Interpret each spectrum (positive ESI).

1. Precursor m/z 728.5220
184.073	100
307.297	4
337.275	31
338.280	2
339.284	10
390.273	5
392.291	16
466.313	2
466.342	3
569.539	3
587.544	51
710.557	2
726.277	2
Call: C40H75NO8P+; most likely C40H74NO8P as [M+H]+. No structure assigned. Class: Glycerophospholipids. Estimated probability 0.83. tR 1.5 min.
Peak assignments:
339.284 C21H39O3+

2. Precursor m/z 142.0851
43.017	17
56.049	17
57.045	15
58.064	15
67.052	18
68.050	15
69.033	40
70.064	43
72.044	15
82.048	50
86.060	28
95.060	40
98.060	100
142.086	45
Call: C7H12NO2+; most likely C7H11NO2 as [M+H]+. No structure assigned. Estimated probability 0.80. tR 1.6 min.
Peak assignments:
43.017 C2H3O+ loss of C5H9NO
56.049 C3H6N+ loss of C4H6O2
58.064 C3H8N+ loss of C4H4O2
67.052 C5H7+ loss of C2H5NO2
68.050 C4H6N+ loss of C3H6O2
69.033 C4H5O+ loss of C3H7NO
70.064 C4H8N+ loss of C3H4O2
72.044 C3H6NO+ loss of C4H6O
86.060 C4H8NO+ loss of C3H4O
98.060 C5H8NO+ loss of C2H4O
142.086 C7H12NO2+ precursor

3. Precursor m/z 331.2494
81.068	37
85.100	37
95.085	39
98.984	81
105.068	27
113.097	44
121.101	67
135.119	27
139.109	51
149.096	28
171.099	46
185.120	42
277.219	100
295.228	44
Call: Mass differences fit 2 H2O to 295.228, 3 H2O to 277.219. Small ions: 85.100 C6H13+. tR 1.6 min.

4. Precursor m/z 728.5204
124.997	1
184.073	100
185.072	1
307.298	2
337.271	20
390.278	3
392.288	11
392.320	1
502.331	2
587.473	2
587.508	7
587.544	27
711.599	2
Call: Tentative composition C40H75NO8P+. Class: Glycerophospholipids. Estimated probability 0.86. tR 1.6 min.
Peak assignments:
337.271 C21H37O3+

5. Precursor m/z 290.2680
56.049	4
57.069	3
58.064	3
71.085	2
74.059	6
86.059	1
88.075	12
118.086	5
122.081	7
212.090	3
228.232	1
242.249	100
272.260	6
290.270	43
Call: [M+H]+ of C16H35NO3; a weak lead is N,N-bis(2-hydroxyethyl)dodecan-1-amine oxide, CCCCCCCCCCCC[N+]([O-])(CCO)CCO or something close to it. Class: Organonitrogen compounds. Estimated probability 0.51. tR 1.6 min.
Chance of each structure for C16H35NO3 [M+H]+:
N,N-bis(2-hydroxyethyl)dodecan-1-amine oxide, CCCCCCCCCCCC[N+]([O-])(CCO)CCO (0.30)
not listed (0.70)
Peak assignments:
74.059 C3H8NO+
88.075 C4H10NO+
118.086 C5H12NO2+ loss of C11H24O
122.081 C4H12NO3+ loss of C12H24
242.249 C15H32NO+ loss of CH4O2
272.260 C16H34NO2+ loss of H2O
290.270 C16H36NO3+ precursor

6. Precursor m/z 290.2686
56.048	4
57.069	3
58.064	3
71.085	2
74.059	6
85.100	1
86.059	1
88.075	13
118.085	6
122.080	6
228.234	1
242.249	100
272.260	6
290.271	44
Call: [M+H]+ of C16H35NO3; a weak lead is N,N-bis(2-hydroxyethyl)dodecan-1-amine oxide, CCCCCCCCCCCC[N+]([O-])(CCO)CCO or something close to it. Class: Organonitrogen compounds. Estimated probability 0.51. tR 1.7 min.
Chance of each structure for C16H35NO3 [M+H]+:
N,N-bis(2-hydroxyethyl)dodecan-1-amine oxide, CCCCCCCCCCCC[N+]([O-])(CCO)CCO (0.31)
not listed (0.69)
Peak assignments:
74.059 C3H8NO+
88.075 C4H10NO+
118.085 C5H12NO2+ loss of C11H24O
122.080 C4H12NO3+ loss of C12H24
242.249 C15H32NO+ loss of CH4O2

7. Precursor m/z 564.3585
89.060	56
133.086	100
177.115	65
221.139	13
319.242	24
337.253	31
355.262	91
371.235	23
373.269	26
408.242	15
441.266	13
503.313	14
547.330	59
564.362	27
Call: Tentative composition C24H54NO13+. Class: Organooxygen compounds. Estimated probability 0.79. tR 1.8 min.
Peak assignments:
89.060 C4H9O2+
133.086 C6H13O3+
337.253 C17H37O6+
547.330 C24H51O13+ loss of NH3
564.362 C24H54NO13+ precursor

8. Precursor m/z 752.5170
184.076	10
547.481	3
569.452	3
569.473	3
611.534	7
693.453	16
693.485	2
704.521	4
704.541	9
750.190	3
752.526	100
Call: Tentative composition C42H75NO8P+. tR 1.8 min.

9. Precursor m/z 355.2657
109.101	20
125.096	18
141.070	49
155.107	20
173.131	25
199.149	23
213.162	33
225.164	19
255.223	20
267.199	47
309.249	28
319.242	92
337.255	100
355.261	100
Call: Tentative composition C18H35N4O3+. This spectrum alone may not be enough to confirm it. Estimated probability 0.55. tR 1.8 min.
Peak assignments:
109.101 C8H13+
125.096 C8H13O+
141.070 C11H9+
155.107 C9H15O2+
173.131 C13H17+ loss of C5H18N4O3
199.149 C15H19+ loss of C3H16N4O3
213.162 C16H21+ loss of C2H14N4O3
337.255 C18H33N4O2+ loss of H2O

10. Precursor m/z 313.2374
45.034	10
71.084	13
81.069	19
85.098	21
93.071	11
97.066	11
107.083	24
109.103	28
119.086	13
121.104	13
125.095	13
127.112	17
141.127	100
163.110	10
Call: The ion is C18H33O4+. A better scan would help confirm this. Estimated probability 0.96. tR 1.8 min.
Peak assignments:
45.034 C2H5O+
71.084 C5H11+
81.069 C6H9+
93.071 C7H9+
107.083 C8H11+
119.086 C9H11+ loss of C9H22O4
125.095 C8H13O+ loss of C10H20O3
127.112 C8H15O+ loss of C10H18O3
141.127 C9H17O+ loss of C9H16O3
163.110 C11H15O+ loss of C7H18O3

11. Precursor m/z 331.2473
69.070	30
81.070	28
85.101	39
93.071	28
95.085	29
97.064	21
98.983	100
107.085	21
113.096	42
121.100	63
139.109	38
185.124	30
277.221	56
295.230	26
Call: Tentative composition C18H35O5+. This ion alone may not settle the call. Estimated probability 0.79. tR 1.8 min.
Peak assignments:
69.070 C5H9+
81.070 C6H9+
85.101 C6H13+
95.085 C7H11+
97.064 C6H9O+
107.085 C8H11+
113.096 C7H13O+
121.100 C9H13+
139.109 C9H15O+ loss of C9H20O4

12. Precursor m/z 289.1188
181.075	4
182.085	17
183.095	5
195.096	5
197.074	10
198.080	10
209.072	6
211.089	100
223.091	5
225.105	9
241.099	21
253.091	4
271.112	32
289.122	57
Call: Formula candidates: C12H21N2O4S+ (score 0.42, explains 91%). tR 1.8 min.

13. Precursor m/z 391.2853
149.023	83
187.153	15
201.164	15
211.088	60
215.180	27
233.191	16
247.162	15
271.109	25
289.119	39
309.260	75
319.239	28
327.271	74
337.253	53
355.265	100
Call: Tentative composition C24H39O4+. tR 1.8 min.

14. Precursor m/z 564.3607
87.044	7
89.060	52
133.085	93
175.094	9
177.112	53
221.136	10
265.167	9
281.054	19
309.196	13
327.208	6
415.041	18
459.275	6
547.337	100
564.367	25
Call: The ion is C24H54NO13+. Class: Organooxygen compounds. A better scan would help confirm this. Estimated probability 0.98. tR 1.8 min.
Peak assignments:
87.044 C4H7O2+
89.060 C4H9O2+
133.085 C6H13O3+
175.094 C8H15O4+
177.112 C8H17O4+
221.136 C10H21O5+
459.275 C20H43O11+ loss of C4H11NO2

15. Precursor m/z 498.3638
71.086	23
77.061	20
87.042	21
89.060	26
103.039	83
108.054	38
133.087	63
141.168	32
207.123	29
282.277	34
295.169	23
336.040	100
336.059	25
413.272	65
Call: Small ions: 89.060 C4H9O2+, 87.042 C4H7O2+, 77.061 C3H9O2+, 71.086 C5H11+. tR 1.8 min.

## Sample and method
Preparation in this study: UPLC-QTOF-MS of vinegar, positive mode.
Study design: Metabolites in vinegar were profiled by UPLC-QTOF-MS.
This injection: run type: pooled QC; method: positive mode UPLC-QTOF
Data set: Analysis of metabolites in vinegar using UPLC-Qtof-MS
Keywords: vinegar
